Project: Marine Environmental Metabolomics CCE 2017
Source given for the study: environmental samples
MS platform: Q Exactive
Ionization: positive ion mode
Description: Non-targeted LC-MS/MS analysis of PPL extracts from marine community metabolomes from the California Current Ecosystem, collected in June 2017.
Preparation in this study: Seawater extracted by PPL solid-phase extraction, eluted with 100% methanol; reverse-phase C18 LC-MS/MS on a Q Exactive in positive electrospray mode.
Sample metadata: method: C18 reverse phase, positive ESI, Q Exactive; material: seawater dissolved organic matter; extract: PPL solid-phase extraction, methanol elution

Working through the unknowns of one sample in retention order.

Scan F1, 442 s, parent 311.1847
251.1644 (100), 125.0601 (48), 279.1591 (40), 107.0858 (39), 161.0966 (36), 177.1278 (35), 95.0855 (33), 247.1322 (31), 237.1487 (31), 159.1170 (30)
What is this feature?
Low-mass fragments fit 159.1170 C12H15+, 125.0601 C7H9O2+, 107.0858 C8H11+, 95.0855 C7H11+. No confident formula. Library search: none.

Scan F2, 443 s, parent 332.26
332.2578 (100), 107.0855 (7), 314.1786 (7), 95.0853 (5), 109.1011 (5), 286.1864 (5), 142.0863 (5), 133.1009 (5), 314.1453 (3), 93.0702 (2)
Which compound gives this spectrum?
Low-mass fragments fit 142.0863 C7H12NO2+, 133.1009 C10H13+, 109.1011 C8H13+, 107.0855 C8H11+, 95.0853 C7H11+, 93.0702 C7H9+. No confident formula. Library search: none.

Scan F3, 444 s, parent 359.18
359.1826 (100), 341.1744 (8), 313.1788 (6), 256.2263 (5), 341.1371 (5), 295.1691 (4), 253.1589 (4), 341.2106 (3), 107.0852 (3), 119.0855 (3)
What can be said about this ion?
Low-mass fragments fit 119.0855 C9H11+, 107.0852 C8H11+. No confident formula. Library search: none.
